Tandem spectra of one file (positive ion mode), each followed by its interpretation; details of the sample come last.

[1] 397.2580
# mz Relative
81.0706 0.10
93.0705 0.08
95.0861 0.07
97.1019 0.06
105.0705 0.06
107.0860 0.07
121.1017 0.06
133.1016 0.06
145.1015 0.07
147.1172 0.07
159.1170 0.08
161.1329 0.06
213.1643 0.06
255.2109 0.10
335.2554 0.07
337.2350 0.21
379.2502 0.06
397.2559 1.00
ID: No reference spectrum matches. Candidate ion formulas, none certain: C20H38NaO6+ 0.10. Low-mass fragments fit 159.1170 C12H15+, 93.0705 C7H9+, 81.0706 C6H9+. Retention time: 8.0 min.

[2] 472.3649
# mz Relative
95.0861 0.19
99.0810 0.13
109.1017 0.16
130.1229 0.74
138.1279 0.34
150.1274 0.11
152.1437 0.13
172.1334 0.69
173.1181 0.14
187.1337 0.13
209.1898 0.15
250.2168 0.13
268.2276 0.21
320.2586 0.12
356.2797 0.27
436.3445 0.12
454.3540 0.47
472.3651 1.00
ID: Best ion formula, uncertain: C26H50NO6+. This spectrum alone may not be enough to confirm it. Retention time: 7.9 min.

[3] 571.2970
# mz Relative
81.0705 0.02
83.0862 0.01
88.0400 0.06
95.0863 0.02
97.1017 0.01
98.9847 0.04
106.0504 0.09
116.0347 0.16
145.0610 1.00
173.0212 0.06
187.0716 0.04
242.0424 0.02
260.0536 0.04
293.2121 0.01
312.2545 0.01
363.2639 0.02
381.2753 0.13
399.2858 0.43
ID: Best ion formula, uncertain: C24H48N2O11P+. Likely class: Carboxylic acids and derivatives. Retention time: 8.2 min.

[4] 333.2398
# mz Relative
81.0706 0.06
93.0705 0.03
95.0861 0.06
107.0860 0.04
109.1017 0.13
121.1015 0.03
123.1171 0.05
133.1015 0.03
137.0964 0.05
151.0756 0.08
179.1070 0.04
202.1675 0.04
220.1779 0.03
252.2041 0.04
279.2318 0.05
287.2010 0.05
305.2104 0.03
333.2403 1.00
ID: Best ion formula, uncertain: C19H34NaO3+. Another ion of the same compound would help confirm this. Retention time: 8.1 min.

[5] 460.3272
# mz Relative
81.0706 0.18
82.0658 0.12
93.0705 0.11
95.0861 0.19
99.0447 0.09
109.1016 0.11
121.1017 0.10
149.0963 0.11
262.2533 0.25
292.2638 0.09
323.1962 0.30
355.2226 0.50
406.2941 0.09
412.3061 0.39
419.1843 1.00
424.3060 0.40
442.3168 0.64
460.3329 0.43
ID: Best ion formula, uncertain: C24H46NO7+. A better scan would help confirm this. Retention time: 8.2 min.

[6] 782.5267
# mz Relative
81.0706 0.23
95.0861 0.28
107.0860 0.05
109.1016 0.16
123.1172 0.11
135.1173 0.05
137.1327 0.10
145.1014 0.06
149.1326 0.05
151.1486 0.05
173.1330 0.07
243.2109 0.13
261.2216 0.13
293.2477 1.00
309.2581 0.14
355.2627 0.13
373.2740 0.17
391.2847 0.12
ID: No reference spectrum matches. No formula scored well. Low-mass fragments fit 109.1016 C8H13+, 95.0861 C7H11+, 81.0706 C6H9+. Retention time: 8.1 min.

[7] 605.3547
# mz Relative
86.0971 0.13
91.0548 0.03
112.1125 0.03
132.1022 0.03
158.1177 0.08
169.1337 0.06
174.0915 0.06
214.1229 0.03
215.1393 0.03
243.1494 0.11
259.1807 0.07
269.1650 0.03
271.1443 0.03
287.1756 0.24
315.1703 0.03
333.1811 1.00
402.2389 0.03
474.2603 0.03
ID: Fragment formulas: 333.1811 C18H25N2O4+, 287.1756 C17H23N2O2+, 86.0971 C5H12N+. Best ion formula, uncertain: C31H49N4O8+. Retention time: 8.1 min.

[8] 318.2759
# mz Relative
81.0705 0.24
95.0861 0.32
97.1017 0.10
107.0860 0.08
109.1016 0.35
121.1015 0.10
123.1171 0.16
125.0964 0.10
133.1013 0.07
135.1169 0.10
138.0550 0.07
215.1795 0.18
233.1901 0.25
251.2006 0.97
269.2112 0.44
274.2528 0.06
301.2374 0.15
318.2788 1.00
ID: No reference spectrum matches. Candidate ion formulas, none certain: C16H36N3O3+ 0.13. Low-mass fragments fit 109.1016 C8H13+, 95.0861 C7H11+, 81.0705 C6H9+. Retention time: 8.2 min.

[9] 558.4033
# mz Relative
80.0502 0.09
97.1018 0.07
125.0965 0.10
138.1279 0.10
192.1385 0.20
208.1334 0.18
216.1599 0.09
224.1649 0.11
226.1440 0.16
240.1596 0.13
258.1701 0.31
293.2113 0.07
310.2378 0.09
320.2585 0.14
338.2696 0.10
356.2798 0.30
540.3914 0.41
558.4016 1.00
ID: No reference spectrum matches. Candidate ion formulas, none certain: C30H56NO8+ 0.59. Top candidate: [M+H]+ of C30H55NO8. Low-mass fragments fit 138.1279 C9H16N+, 125.0965 C8H13O+, 80.0502 C5H6N+. Retention time: 7.9 min.

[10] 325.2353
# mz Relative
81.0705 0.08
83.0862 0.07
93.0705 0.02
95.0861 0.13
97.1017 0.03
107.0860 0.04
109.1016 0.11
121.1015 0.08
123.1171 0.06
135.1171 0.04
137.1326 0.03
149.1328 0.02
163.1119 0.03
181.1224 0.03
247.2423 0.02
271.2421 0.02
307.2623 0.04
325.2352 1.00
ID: Best ion formula, uncertain: C17H34NaO4+. Retention time: 7.8 min.

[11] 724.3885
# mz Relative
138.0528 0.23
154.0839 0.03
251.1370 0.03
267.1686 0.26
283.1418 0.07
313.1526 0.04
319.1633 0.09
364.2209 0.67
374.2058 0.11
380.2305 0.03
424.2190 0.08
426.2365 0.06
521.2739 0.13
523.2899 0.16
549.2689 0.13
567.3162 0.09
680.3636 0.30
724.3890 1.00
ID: Best ion formula, uncertain: C36H55N5NaO9+. Another ion of the same compound would help confirm this. Retention time: 8.0 min.

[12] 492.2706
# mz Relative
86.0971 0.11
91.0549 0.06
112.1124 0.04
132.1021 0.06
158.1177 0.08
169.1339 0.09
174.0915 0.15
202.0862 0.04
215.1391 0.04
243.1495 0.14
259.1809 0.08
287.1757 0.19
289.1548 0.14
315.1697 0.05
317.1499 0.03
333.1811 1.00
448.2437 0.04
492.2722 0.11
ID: Fragments: 333.1811 C18H25N2O4+, 289.1548 C16H21N2O3+, 287.1757 C17H23N2O2+, 174.0915 C11H12NO+. Best ion formula, uncertain: C25H38N3O7+. Retention time: 8.1 min.

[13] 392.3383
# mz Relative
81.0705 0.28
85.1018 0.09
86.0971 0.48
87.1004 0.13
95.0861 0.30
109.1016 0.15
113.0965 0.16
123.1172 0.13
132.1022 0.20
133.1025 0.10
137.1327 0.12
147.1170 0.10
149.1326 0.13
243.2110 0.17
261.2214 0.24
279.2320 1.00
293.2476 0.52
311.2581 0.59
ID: Best ion formula, uncertain: C21H46NO5+. A better scan would help confirm this. Retention time: 7.9 min.

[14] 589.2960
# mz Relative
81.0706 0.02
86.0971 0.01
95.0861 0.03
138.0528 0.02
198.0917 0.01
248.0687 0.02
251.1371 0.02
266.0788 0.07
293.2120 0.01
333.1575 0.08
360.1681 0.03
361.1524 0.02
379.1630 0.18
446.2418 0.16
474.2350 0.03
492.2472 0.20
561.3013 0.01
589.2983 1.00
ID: Likely formula C31H42N4O6 ([M+Na]+, ion C31H42N4NaO6+). Retention time: 8.0 min.

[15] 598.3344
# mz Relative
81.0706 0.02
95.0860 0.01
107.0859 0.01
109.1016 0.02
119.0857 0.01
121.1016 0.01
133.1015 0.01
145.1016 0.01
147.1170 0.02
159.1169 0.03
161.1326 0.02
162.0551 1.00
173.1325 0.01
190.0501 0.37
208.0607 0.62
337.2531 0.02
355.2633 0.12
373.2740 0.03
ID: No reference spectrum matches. Candidate ion formulas, none certain: C27H53NO11P+ 0.53; C32H49NNaO8+ 0.13. Top candidate: [M+H]+ of C27H52NO11P. Retention time: 8.0 min.

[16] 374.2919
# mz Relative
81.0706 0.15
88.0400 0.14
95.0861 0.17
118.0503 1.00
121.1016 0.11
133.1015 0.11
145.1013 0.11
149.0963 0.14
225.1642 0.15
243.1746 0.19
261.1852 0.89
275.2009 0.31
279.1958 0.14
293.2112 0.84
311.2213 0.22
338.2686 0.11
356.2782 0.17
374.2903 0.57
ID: Main product ions: 293.2112 C18H29O3+, 275.2009 C18H27O2+, 261.1852 C17H25O2+, 118.0503 C4H8NO3+. Best ion formula, uncertain: C20H40NO5+. Retention time: 8.2 min.

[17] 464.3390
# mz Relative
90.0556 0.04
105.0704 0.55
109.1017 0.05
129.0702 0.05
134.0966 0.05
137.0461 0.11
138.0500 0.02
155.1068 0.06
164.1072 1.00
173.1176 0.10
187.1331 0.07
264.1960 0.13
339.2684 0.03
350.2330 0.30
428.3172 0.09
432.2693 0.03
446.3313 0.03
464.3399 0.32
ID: [M+H]+ of C27H45NO5; a weak lead is Ala-DCA, CC(NC(=O)CCC(C)C1CCC2C3CCC4CC(O)CCC4(C)C3CC(O)C12C)C(=O)O or something close to it. A better scan would help confirm this. Retention time: 7.8 min.

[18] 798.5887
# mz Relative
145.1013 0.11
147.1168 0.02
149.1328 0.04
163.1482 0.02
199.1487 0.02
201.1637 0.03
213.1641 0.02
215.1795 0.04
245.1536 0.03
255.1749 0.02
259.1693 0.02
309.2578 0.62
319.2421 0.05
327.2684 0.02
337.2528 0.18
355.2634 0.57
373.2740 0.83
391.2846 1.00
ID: [2M+NH4]+ of C24H38O4; probably 12-Ketolithocholic acid, CC(CCC(=O)O)C1CCC2C3CCC4CC(O)CCC4(C)C3CC(=O)C12C or a near isomer. Likely class: Steroids and steroid derivatives. Another ion of the same compound would help confirm this. Retention time: 8.1 min.

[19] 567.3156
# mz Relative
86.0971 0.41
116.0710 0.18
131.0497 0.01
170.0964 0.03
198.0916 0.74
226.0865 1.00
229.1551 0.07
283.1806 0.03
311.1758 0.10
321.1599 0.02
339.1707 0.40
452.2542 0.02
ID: Best ion formula, uncertain: C31H43N4O6+. A better scan would help confirm this. Retention time: 8.0 min.

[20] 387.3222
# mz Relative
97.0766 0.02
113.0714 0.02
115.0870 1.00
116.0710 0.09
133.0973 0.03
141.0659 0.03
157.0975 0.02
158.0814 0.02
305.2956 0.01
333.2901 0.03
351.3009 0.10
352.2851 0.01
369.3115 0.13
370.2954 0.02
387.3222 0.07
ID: [M+H]+ of C21H42N2O4; a weak lead is 3-hydroxyhexadecanoyl ornithine, CCCCCCCCCCCCCC(O)CC(=O)NC(CCCN)C(=O)O or something close to it. Retention time: 8.1 min.
Candidates for C21H42N2O4 [M+H]+, with the chance of each: 3-hydroxyhexadecanoyl ornithine, CCCCCCCCCCCCCC(O)CC(=O)NC(CCCN)C(=O)O 0.62; not listed 0.38

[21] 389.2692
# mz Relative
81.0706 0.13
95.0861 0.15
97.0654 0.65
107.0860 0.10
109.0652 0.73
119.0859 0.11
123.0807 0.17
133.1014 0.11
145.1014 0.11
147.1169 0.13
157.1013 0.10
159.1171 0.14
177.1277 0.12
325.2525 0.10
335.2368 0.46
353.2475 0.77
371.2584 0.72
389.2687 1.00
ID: [M+H]+ of C24H36O4; a weak lead is 12beta-Hydroxy-3-oxochol-4-en-24-oic Acid, CC(CCC(=O)O)C1CCC2C3CCC4=CC(=O)CCC4(C)C3CC(O)C12C or something close to it. Retention time: 7.8 min.
Candidates for C24H36O4 [M+H]+, with the chance of each: 12beta-Hydroxy-3-oxochol-4-en-24-oic Acid, CC(CCC(=O)O)C1CCC2C3CCC4=CC(=O)CCC4(C)C3CC(O)C12C 0.34; 7alpha-hydroxy-3-oxochol-4-en-24-oate, CC(CCC(=O)O)C1CCC2C3C(O)CC4=CC(=O)CCC4(C)C3CCC12C 0.09; CC(CCC(=O)O)C1CCC2C3CCC4=CC(=O)CCC4(C)C3(O)CCC12C 0.06; 6beta-Hydroxy-3-oxochol-4-en-24-oic Acid, CC(CCC(=O)O)C1CCC2C3CC(O)C4=CC(=O)CCC4(C)C3CCC12C 0.06; not listed 0.45

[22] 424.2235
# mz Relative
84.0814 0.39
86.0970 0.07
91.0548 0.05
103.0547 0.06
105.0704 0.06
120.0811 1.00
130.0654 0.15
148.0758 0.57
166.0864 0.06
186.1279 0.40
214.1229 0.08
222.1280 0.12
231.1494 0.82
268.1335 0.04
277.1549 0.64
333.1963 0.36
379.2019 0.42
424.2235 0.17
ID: Main product ions: 379.2019 C23H27N2O3+, 277.1549 C15H21N2O3+, 231.1494 C14H19N2O+, 186.1279 C13H16N+, 148.0758 C9H10NO+, 120.0811 C8H10N+. Likely formula C24H29N3O4 ([M+H]+, ion C24H30N3O4+). Likely class: Carboxylic acids and derivatives. Retention time: 7.8 min.

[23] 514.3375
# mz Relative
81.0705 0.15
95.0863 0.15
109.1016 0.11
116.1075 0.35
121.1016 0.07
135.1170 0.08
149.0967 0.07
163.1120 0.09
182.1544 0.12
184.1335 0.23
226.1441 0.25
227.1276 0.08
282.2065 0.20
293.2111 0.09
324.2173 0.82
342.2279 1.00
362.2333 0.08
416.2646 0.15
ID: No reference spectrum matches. Candidate ion formulas, none certain: C27H48NO8+ 0.77. Low-mass fragments fit 116.1075 C6H14NO+, 95.0863 C7H11+, 81.0705 C6H9+. Retention time: 8.2 min.

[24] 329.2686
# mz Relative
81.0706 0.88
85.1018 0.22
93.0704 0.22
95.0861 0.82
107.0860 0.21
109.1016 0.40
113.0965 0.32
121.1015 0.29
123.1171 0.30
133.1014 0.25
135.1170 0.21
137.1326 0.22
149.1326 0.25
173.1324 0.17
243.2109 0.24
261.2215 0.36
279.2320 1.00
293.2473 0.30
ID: Tentatively the lipid FA 18:1;O2 methyl ester (C19H36O4, [M+H]+). Retention time: 8.0 min.

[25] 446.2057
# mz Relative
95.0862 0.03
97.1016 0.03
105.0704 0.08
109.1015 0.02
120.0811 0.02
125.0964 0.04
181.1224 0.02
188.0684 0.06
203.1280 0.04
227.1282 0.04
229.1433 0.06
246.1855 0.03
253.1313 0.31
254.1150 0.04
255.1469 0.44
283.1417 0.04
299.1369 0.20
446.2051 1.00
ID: Peaks explained: 255.1469 C14H20N2NaO+, 253.1313 C14H18N2NaO+. Likely formula C24H29N3O4 ([M+Na]+, ion C24H29N3NaO4+). Retention time: 7.8 min.

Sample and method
Organism: Mus musculus
Instrument: Q Exactive
Study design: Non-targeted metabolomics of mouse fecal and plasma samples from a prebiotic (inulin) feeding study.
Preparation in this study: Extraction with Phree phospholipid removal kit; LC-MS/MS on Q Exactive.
Material: feces
Treatment: inulin prebiotic
Extract: Phree phospholipid removal kit
Study: Plasma and Fecal Samples
